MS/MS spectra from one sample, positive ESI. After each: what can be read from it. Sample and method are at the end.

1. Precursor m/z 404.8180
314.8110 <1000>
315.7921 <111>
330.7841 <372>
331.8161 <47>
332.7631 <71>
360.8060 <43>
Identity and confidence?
Likely inorganic or metal-containing ion. Estimated probability 0.65. Retention time: 22.4 min.

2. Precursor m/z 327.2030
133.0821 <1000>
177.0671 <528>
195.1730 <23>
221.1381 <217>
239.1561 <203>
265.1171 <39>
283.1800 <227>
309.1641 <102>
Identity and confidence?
Ion formula C14H31O8+; adduct and structure open. Some main peaks are unassigned, so the spectrum may be mixed. Retention time: 23.6 min.

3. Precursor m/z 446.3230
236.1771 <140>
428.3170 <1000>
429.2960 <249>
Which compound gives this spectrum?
Best ion formula, uncertain: C27H44NO4+. Estimated probability 0.87. Retention time: 25.3 min.
Fragment ions: 429.2960 = C27H41O4+ loss of NH3; 428.3170 = C27H42NO3+ loss of H2O

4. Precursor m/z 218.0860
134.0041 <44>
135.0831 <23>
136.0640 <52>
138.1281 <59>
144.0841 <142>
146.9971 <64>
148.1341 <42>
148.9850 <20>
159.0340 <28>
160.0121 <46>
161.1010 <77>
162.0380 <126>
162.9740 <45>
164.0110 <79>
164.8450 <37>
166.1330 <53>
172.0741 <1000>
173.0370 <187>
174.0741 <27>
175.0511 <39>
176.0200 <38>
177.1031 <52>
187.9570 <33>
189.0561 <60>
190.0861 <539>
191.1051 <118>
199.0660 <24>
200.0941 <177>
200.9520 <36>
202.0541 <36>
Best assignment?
Best ion formula, uncertain: C9H16NO3S+. Some main peaks are unassigned, so the spectrum may be mixed. Retention time: 26.3 min.

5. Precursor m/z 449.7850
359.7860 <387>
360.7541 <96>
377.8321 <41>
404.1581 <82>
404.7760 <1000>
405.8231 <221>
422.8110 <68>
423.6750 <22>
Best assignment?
Likely inorganic or metal-containing ion. Estimated probability 0.65. Retention time: 27.4 min.

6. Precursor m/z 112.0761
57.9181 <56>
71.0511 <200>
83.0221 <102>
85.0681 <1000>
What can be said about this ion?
Best ion formula, uncertain: C6H10NO+. Some main peaks are unassigned, so the spectrum may be mixed. Retention time: 31.6 min.

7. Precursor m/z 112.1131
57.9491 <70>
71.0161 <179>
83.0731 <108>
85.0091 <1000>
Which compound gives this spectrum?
Best ion formula, uncertain: C7H14N+. Some main peaks are unassigned, so the spectrum may be mixed. Retention time: 32.8 min.

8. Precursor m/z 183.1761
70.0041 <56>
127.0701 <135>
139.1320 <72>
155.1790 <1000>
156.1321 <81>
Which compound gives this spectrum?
Best ion formula, uncertain: C12H23O+. Estimated probability 0.66. Retention time: 34.4 min.
Fragment ions: 155.1790 = C11H23+ loss of CO

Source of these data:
Sample origin: Trichophyton erinacei
Mass spectrometer: Orbitrap Fusion
This injection: strain: IMI 101051; material: culture broth extract; medium: Sabouraud dextrose broth; extract: HP-20 resin, acetone eluate
Project: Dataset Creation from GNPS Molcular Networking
